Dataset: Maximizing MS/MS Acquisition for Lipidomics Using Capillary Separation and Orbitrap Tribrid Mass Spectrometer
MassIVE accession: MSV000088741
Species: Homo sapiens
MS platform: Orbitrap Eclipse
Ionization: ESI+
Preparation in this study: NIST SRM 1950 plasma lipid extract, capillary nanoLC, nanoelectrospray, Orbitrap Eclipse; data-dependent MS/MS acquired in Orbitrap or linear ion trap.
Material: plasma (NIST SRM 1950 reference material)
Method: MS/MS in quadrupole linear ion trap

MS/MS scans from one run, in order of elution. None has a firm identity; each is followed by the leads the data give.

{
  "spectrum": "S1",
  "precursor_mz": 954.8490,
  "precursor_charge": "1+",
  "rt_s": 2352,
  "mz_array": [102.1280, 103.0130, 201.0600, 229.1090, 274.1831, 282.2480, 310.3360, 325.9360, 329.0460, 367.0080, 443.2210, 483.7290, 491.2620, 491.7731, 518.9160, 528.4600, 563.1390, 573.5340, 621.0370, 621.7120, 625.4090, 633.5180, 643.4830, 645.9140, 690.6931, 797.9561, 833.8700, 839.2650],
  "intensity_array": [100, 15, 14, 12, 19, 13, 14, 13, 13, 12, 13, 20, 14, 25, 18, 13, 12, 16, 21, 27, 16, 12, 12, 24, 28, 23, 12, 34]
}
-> Composition C61H112NO6+; not identified further. Much of the strong signal is not assigned to this ion.

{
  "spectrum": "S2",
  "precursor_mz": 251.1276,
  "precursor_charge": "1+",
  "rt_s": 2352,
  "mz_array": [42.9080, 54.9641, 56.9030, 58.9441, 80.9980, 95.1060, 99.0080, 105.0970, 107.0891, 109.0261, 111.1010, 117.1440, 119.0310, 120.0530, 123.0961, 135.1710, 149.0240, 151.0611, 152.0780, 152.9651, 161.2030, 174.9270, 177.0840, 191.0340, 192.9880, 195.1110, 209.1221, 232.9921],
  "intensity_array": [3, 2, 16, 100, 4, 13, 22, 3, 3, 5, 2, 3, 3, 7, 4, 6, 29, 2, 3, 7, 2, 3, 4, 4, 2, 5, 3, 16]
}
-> Best ion formula, uncertain: C14H19O4+. This scan alone may not settle the call. Much of the strong signal is not assigned to this ion.

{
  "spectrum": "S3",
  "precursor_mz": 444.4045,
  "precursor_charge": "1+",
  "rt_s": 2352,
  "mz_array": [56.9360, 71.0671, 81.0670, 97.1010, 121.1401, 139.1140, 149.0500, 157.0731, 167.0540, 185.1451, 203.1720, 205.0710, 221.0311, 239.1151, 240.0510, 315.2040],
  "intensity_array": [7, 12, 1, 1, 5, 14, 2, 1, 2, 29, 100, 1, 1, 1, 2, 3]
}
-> Composition C26H54NO4+; not identified further. This scan alone may not settle the call. Much of the strong signal is not assigned to this ion.

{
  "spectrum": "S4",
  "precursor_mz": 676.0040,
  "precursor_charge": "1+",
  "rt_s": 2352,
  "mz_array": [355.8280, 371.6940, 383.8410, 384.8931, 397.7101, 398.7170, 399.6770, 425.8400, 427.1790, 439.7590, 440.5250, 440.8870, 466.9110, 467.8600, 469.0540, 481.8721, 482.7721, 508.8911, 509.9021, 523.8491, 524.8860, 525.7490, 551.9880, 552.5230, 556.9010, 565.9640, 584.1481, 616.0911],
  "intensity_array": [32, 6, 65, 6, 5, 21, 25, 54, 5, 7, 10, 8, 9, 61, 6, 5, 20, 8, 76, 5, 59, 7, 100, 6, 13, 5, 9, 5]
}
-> Likely inorganic or metal-containing ion. Estimated probability 0.65.

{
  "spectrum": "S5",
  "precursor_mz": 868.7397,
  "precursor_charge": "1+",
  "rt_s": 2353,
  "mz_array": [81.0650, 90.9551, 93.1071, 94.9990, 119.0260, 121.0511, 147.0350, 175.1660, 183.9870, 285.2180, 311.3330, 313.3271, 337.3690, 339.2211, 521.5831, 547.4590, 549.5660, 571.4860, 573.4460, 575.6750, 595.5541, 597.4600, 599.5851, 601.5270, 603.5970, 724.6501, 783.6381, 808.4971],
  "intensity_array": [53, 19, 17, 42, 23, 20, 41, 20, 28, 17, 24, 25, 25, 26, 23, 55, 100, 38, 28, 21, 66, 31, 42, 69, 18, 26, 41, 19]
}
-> Best ion formula, uncertain: C55H98NO6+.

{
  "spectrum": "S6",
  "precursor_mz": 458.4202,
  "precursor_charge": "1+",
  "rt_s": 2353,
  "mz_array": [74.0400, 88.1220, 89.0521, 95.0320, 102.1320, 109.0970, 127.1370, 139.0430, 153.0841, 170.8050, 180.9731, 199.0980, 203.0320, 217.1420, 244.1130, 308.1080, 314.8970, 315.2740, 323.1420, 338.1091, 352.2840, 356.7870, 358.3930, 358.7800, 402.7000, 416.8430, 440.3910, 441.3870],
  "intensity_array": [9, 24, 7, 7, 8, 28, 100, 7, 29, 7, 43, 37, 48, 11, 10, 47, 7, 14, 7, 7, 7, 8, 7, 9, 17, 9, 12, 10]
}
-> Best ion formula, uncertain: C27H56NO4+.

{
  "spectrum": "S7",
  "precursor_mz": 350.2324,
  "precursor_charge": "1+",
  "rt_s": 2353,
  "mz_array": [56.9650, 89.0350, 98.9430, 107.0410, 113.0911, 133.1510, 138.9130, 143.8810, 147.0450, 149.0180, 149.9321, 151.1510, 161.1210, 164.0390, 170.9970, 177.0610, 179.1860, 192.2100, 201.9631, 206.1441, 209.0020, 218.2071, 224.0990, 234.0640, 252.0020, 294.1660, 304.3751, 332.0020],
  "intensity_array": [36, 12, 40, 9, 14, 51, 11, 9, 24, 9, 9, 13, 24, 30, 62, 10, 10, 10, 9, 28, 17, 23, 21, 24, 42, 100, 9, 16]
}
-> Best ion formula, uncertain: C20H32NO4+. This scan alone may not settle the call. Much of the strong signal is not assigned to this ion.

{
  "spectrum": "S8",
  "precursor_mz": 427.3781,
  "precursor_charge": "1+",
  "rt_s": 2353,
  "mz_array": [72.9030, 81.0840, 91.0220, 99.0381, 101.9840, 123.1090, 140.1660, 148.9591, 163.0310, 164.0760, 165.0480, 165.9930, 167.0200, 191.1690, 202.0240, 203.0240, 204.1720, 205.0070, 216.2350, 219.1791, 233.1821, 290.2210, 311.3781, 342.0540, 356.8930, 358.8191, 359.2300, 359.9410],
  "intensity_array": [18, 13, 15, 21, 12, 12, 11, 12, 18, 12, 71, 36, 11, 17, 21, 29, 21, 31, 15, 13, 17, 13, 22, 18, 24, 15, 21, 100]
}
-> Composition C26H51O4+; not identified further. This scan alone may not settle the call. Much of the strong signal is not assigned to this ion.

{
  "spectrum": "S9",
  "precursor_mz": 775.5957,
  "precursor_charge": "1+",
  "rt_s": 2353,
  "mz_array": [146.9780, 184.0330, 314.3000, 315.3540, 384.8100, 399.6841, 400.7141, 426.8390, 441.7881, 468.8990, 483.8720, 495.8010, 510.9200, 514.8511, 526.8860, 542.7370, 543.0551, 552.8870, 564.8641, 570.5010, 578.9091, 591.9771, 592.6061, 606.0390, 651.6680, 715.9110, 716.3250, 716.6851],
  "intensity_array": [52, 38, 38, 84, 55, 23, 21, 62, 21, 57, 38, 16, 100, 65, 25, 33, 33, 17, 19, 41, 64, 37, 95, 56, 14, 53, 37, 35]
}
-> Best ion formula, uncertain: C42H84N2O8P+. Much of the strong signal is not assigned to this ion.

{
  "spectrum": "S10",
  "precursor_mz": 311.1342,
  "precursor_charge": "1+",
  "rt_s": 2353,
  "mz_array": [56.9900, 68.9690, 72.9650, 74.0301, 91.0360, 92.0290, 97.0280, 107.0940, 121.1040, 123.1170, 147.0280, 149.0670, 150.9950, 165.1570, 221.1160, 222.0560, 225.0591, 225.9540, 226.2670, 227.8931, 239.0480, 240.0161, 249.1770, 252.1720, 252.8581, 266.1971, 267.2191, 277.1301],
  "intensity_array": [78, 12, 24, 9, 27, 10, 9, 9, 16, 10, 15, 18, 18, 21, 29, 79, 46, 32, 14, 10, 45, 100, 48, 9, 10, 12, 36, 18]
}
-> Likely siloxane background ion. This scan alone may not settle the call. Estimated probability 0.93.

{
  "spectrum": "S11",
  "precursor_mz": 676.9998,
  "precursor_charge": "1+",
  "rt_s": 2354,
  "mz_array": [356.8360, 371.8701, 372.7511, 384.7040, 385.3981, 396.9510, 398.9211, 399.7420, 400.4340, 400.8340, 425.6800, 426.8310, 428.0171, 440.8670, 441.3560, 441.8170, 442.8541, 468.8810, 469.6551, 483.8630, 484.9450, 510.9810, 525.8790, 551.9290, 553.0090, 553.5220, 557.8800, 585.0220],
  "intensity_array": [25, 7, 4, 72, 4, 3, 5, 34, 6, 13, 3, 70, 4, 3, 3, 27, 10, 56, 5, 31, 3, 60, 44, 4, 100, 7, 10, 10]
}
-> Likely inorganic or metal-containing ion. Estimated probability 0.65.

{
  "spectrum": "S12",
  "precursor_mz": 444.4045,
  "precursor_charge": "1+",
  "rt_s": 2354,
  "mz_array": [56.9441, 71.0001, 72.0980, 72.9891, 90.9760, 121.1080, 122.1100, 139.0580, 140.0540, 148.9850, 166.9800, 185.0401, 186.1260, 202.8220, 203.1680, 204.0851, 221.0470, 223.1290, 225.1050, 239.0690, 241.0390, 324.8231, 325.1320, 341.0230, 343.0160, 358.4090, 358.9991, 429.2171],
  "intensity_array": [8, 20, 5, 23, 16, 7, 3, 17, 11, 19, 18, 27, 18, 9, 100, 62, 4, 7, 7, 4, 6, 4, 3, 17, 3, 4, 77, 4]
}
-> Best ion formula, uncertain: C26H54NO4+. Much of the strong signal is not assigned to this ion.

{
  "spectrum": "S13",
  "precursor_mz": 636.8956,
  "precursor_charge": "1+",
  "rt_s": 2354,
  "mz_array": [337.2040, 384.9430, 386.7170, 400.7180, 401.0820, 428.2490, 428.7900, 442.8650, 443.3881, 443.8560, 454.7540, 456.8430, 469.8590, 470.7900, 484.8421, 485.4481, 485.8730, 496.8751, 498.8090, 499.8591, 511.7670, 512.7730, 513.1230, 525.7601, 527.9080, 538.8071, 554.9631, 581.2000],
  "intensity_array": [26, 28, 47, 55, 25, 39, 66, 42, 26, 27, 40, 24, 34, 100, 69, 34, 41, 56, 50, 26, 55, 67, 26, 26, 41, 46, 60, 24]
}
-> Likely inorganic or metal-containing ion. Estimated probability 0.65.

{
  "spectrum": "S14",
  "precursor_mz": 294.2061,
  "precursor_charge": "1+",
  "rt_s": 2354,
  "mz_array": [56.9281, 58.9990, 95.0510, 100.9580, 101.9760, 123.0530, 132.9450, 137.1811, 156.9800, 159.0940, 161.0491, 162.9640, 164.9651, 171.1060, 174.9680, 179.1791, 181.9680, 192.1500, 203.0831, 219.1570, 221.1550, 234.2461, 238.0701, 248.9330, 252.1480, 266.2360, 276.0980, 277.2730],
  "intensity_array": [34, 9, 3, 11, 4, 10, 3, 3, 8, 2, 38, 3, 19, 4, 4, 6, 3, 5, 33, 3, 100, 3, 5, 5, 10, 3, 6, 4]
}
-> Best ion formula, uncertain: C17H28NO3+. Much of the strong signal is not assigned to this ion.

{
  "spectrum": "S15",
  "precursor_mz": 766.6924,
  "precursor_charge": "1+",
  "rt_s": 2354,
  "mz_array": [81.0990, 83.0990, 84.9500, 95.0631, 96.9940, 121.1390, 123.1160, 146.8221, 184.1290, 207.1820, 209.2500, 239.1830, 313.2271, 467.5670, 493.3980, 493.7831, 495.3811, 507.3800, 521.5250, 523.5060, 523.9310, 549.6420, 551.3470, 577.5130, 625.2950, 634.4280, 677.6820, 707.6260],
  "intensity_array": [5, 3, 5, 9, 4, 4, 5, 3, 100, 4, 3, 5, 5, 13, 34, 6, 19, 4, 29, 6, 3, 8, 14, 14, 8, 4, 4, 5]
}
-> Best ion formula, uncertain: C47H92NO6+. Much of the strong signal is not assigned to this ion.
